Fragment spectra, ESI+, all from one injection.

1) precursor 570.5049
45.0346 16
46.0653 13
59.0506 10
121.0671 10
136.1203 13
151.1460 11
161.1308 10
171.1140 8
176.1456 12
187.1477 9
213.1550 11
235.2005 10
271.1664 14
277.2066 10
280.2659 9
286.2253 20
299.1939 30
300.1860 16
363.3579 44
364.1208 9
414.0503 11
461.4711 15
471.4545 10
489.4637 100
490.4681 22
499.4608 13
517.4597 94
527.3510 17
By mass alone: 46.0653 C2H8N+, 45.0346 C2H5O+.

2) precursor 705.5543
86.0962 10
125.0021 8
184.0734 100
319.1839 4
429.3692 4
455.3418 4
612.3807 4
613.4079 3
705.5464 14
Likely formula C38H77N2O7P ([M+H]+, ion C38H78N2O7P+). Estimated probability 0.71.
Peaks: m/z 705.5464 C38H78N2O7P+ (precursor) | m/z 429.3692 C24H49N2O4+ | m/z 184.0734 C5H15NO4P+ | m/z 86.0962 C5H12N+

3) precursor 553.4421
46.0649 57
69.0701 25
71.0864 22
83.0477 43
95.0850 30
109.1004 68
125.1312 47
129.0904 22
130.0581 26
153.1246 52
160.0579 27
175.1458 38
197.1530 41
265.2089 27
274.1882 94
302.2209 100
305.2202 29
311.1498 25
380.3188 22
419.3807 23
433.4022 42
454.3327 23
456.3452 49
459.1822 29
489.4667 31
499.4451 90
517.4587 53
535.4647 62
By mass alone: 125.1312 C9H17+, 95.0850 C7H11+, 71.0864 C5H11+, 69.0701 C5H9+, 46.0649 C2H8N+.

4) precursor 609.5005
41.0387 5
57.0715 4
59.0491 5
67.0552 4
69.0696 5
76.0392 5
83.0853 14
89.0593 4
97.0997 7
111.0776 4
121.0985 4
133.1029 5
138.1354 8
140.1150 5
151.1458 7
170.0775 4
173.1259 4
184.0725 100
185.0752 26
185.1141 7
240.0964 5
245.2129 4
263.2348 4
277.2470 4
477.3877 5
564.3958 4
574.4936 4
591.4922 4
By mass alone: 83.0853 C6H11+, 76.0392 C2H6NO2+, 69.0696 C5H9+.

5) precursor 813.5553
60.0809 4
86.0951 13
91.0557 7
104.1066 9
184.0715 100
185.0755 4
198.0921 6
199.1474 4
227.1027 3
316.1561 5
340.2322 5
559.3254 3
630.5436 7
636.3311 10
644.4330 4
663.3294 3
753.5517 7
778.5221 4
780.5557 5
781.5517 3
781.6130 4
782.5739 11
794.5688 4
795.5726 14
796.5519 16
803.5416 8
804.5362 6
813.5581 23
By mass alone: 104.1066 C5H14NO+, 86.0951 C5H12N+.

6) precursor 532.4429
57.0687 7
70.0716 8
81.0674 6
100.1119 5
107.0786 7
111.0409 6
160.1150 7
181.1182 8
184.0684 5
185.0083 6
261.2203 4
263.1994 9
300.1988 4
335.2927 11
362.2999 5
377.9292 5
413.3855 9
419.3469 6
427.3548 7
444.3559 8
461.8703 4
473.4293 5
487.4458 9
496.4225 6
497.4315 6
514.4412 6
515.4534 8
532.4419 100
Mass differences fit 2 H2O to 496.4225. By mass alone: 100.1119 C6H14N+, 57.0687 C4H9+.

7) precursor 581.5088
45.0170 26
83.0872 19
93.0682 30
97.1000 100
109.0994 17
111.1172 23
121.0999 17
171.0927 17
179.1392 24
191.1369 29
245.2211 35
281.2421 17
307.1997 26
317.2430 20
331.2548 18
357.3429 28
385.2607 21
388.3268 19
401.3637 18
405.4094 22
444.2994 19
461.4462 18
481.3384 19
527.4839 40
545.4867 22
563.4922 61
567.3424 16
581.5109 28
Mass differences fit 2 H2O to 545.4867. By mass alone: 111.1172 C8H15+, 97.1000 C7H13+. Formula candidates: C35H69N2O2S+, score 0.42.

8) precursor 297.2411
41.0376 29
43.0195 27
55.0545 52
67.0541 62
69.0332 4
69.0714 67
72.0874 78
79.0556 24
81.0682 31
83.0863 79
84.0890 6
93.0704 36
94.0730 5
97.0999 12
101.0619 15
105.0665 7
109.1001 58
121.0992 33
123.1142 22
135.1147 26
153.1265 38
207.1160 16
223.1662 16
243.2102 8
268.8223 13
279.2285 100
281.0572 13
Mass differences fit H2O to 279.2285. By mass alone: 97.0999 C7H13+, 93.0704 C7H9+, 83.0863 C6H11+, 67.0541 C5H7+, 55.0545 C4H7+, 41.0376 C3H5+.

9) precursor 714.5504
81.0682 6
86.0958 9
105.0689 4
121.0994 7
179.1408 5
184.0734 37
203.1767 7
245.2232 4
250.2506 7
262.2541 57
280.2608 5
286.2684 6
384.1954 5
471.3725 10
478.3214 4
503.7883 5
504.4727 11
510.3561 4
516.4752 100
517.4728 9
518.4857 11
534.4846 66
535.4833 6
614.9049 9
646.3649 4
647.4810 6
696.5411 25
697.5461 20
Mass differences fit H2O to 696.5411, C6H12O6 to 534.4846. By mass alone: 86.0958 C5H12N+. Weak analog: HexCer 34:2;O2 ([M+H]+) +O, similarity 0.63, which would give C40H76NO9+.

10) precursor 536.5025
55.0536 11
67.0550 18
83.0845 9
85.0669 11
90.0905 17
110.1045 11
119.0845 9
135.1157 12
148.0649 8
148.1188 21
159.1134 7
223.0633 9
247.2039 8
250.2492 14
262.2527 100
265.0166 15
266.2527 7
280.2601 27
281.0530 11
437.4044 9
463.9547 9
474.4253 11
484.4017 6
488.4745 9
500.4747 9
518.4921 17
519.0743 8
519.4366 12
Probably Cer 34:2;O2, C34H65NO3, as [M+H]+. Estimated probability 0.74.
Peaks: m/z 518.4921 C34H64NO2+ | m/z 262.2527 C18H32N+ | m/z 247.2039 C17H27O+ | m/z 135.1157 C10H15+ | m/z 119.0845 C9H11+ | m/z 90.0905 C4H12NO+ | m/z 83.0845 C6H11+ | m/z 67.0550 C5H7+ | m/z 55.0536 C4H7+

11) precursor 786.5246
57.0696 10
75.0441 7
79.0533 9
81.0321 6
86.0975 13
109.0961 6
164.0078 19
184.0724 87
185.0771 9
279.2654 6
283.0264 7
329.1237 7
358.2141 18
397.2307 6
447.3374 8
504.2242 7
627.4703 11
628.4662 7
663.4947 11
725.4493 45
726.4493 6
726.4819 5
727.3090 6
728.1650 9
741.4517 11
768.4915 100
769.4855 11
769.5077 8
By mass alone: 86.0975 C5H12N+, 75.0441 C3H7O2+, 57.0696 C4H9+.

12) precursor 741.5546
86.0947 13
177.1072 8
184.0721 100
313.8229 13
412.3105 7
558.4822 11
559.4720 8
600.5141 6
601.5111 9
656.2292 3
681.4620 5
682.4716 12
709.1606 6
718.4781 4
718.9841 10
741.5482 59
Ion formula probably C41H78N2O7P+. Estimated probability 0.74.
Peaks: m/z 741.5482 C41H78N2O7P+ (precursor) | m/z 184.0721 C5H15NO4P+

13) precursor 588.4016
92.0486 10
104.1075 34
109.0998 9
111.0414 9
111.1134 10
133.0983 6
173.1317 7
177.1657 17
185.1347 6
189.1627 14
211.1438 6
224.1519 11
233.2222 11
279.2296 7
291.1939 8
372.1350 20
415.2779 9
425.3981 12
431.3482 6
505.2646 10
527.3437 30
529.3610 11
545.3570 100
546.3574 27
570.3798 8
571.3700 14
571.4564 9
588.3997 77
Probably LPE 24:0, C29H60NO7P, as [M+Na]+. Estimated probability 0.74.
Peaks: m/z 588.3997 C29H60NNaO7P+ (precursor) | m/z 571.3700 C29H57NaO7P+ | m/z 545.3570 C27H55NaO7P+ | m/z 527.3437 C27H53NaO6P+ | m/z 425.3981 C27H53O3+ | m/z 189.1627 C14H21+ | m/z 173.1317 C13H17+ | m/z 111.0414 C4H8NaO2+ | m/z 104.1075 C5H14NO+ | m/z 92.0486 C6H6N+

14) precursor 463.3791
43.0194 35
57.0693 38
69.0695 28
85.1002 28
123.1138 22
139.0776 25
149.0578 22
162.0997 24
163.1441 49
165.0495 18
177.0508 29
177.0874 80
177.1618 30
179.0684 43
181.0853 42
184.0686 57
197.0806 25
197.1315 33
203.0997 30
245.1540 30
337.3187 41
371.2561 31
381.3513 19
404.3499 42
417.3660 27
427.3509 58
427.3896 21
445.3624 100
Ion formula probably C29H51O4+. Much of the strong signal is not assigned to this ion.

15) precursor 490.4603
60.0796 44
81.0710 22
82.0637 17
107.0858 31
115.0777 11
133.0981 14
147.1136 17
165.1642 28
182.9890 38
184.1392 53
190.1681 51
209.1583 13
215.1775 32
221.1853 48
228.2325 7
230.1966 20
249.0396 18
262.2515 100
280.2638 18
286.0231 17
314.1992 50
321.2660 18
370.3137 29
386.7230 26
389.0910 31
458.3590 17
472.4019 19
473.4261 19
By mass alone: 165.1642 C12H21+, 107.0858 C8H11+, 60.0796 C3H10N+.

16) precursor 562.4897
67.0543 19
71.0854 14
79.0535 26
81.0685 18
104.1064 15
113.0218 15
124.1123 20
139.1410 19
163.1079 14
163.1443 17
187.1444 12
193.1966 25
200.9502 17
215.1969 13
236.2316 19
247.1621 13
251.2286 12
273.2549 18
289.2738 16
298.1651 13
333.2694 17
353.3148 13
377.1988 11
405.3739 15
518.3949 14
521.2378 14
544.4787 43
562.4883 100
Mass differences fit H2O to 544.4787. By mass alone: 124.1123 C8H14N+, 104.1064 C5H14NO+, 71.0854 C5H11+, 67.0543 C5H7+.

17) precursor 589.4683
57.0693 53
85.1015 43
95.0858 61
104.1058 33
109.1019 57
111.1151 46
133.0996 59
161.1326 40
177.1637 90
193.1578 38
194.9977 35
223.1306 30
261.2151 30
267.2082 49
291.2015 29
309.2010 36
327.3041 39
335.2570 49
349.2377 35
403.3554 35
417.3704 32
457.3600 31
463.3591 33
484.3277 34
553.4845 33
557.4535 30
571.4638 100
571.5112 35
By mass alone: 161.1326 C12H17+, 109.1019 C8H13+, 104.1058 C5H14NO+, 95.0858 C7H11+, 85.1015 C6H13+, 57.0693 C4H9+.

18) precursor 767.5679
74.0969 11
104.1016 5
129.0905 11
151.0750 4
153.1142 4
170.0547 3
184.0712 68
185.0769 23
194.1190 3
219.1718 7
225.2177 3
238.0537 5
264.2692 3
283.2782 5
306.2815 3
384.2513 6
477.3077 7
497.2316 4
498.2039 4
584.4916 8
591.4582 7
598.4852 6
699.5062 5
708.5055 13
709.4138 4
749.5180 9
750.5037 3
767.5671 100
Ion formula probably C43H80N2O7P+.

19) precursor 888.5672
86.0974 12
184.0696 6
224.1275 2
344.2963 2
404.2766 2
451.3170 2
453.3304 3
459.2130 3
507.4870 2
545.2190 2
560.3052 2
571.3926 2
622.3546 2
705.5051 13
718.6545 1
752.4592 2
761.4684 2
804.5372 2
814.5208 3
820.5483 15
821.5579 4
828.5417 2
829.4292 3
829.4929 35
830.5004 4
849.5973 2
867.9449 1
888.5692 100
Mass differences fit C3H9N to 829.4929. By mass alone: 86.0974 C5H12N+.

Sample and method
Species: Homo sapiens
MS platform: 6545 Q-TOF LC/MS
Data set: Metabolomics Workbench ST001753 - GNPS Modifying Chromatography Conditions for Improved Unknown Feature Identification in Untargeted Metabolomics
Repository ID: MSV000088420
